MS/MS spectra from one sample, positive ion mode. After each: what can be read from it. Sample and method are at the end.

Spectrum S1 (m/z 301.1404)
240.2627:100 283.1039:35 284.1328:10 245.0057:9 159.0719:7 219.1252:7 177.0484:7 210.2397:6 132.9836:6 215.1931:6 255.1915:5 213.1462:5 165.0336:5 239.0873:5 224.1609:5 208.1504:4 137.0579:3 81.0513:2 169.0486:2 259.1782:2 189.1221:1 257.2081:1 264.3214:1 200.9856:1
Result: Ion formula C16H22NaO4+; adduct and structure open. This ion alone may not settle the call. Elutes at 584 s.

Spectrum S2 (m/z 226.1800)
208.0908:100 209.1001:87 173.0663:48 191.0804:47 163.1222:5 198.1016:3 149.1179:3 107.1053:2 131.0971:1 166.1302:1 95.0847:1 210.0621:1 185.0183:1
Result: Ion formula C13H24NO2+; adduct and structure open. This scan alone may not settle the call. Some main peaks are unassigned, so the spectrum may be mixed. Elutes at 588 s.

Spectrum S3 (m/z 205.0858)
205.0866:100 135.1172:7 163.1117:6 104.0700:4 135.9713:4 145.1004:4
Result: Tentative composition C12H13O3+. This scan alone may not settle the call. Elutes at 592 s.

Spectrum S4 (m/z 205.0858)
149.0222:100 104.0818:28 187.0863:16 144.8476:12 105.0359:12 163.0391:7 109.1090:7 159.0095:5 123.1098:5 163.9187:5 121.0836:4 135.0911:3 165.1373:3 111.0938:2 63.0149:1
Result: Tentative composition C12H13O3+. This scan alone may not settle the call. Elutes at 592 s.

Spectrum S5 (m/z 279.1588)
149.0234:100[C8H5O3+] 95.0852:3 109.1012:3 229.9239:2 279.1590:2[C16H23O4+ precursor] 137.1326:2 123.1160:2 258.3267:1 219.8990:1
Result: Tentatively Dibutyl phthalate, CCCCOC(=O)c1ccccc1C(=O)OCCCC or a related isomer (C16H22O4, [M+H]+). Likely class: Benzene and substituted derivatives. Elutes at 594 s.
Structure candidates for C16H22O4 [M+H]+, most likely first: Dibutyl phthalate, CCCCOC(=O)c1ccccc1C(=O)OCCCC 0.52; Diisobutyl phthalate, CC(C)COC(=O)c1ccccc1C(=O)OCC(C)C 0.07; MEHP, CCCCC(CC)COC(=O)c1ccccc1C(=O)O 0.05; other 0.36

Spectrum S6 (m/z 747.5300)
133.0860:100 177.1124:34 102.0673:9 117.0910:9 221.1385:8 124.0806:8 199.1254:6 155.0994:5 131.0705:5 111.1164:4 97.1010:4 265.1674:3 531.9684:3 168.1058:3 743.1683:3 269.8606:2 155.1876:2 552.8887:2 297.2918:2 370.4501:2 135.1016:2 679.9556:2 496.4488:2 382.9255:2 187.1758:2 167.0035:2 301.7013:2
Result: By mass alone: 133.0860 C6H13O3+, 117.0910 C6H13O2+. Elutes at 596 s.

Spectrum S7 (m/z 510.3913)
104.1069:100[C5H14NO+] 510.3924:65[C26H57NO6P+ precursor] 184.0735:20[C5H15NO4P+] 125.0000:4
Result: Likely the lipid LPC O-18:0 (C26H56NO6P, [M+H]+). Elutes at 602 s.

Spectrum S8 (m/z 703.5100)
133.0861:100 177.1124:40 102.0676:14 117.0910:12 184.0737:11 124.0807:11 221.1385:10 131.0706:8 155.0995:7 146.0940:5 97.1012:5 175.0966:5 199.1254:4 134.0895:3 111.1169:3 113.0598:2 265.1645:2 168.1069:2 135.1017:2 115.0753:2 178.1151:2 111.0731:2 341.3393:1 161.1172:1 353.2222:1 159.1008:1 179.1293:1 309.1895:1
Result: By mass alone: 133.0861 C6H13O3+, 131.0706 C6H11O3+, 117.0910 C6H13O2+. Elutes at 603 s.

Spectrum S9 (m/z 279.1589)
149.0233:100[C8H5O3+] 95.0849:3 151.1493:2 123.1166:2 137.1330:2 229.9235:2 261.2197:2 121.1023:1
Result: Tentatively Dibutyl phthalate, CCCCOC(=O)c1ccccc1C(=O)OCCCC or a related isomer (C16H22O4, [M+H]+). Elutes at 604 s.
Structure candidates for C16H22O4 [M+H]+, most likely first: Dibutyl phthalate, CCCCOC(=O)c1ccccc1C(=O)OCCCC 0.52; Diisobutyl phthalate, CC(C)COC(=O)c1ccccc1C(=O)OCC(C)C 0.07; MEHP, CCCCC(CC)COC(=O)c1ccccc1C(=O)O 0.05; other 0.36

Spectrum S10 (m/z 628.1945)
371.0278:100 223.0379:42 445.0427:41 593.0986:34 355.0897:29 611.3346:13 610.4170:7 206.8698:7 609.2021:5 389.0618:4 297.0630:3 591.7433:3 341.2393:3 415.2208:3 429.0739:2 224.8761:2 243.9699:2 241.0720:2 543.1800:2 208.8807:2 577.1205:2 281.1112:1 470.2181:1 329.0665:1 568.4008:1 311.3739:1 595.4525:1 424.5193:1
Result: Reads as siloxane background ion. This scan alone may not settle the call. Elutes at 605 s.

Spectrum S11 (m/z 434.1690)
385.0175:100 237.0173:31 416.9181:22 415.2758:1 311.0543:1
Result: Tentative composition C22H26F2N3O2S+. This scan alone may not settle the call. Some main peaks are unassigned, so the spectrum may be mixed. Elutes at 607 s.

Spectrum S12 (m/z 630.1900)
373.0948:100 371.0592:76[C15H20BrN2O4+] 595.0402:69 447.0994:59[C17H26BrN3O6+•] 223.0594:48[C11H11O5+] 357.0388:41 372.2122:38[C17H30N3O6+] 225.0379:30[C8H7N3O5+•] 445.2064:23[C22H29N4O6+] 356.1354:21[C17H18N5O4+] 355.1773:19[C19H23N4O3+] 223.9929:17 612.4554:14 611.8279:14 446.0984:11[C25H23BrN2O+•] 545.3248:11 243.2782:9 298.2330:8 613.1342:8 207.0624:7 572.3641:6 431.1315:5 208.0489:5 209.0791:5 391.4398:5 457.3508:5 449.3232:5 227.2265:5
Result: Tentative composition C29H37BrN5O6+. This scan alone may not settle the call. Elutes at 607 s.

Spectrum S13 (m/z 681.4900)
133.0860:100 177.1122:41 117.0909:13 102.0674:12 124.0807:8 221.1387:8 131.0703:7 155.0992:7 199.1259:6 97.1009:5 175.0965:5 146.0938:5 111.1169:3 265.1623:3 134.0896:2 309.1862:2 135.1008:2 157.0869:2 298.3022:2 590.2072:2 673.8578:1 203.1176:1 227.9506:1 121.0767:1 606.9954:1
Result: By mass alone: 133.0860 C6H13O3+, 131.0703 C6H11O3+, 117.0909 C6H13O2+, 97.1009 C7H13+. Elutes at 610 s.

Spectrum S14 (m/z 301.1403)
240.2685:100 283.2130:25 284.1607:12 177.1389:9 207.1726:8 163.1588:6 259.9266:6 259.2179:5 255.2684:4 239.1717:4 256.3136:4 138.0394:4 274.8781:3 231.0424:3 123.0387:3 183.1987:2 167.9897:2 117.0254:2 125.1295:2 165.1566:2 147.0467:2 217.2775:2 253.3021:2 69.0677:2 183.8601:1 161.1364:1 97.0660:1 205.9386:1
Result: Tentative composition C16H22NaO4+. This scan alone may not settle the call. Some main peaks are unassigned, so the spectrum may be mixed. Elutes at 611 s.

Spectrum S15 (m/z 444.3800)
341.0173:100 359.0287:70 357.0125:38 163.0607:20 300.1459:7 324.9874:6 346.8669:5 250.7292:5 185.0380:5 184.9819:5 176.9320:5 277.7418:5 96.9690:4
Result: Reads as siloxane background ion. Elutes at 613 s.

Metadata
Sample origin: Homo sapiens
MS platform: LTQ Velos ETD
Clinical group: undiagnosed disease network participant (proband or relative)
Material: blood plasma
Method: LC-MS/MS lipidomics positive mode
Data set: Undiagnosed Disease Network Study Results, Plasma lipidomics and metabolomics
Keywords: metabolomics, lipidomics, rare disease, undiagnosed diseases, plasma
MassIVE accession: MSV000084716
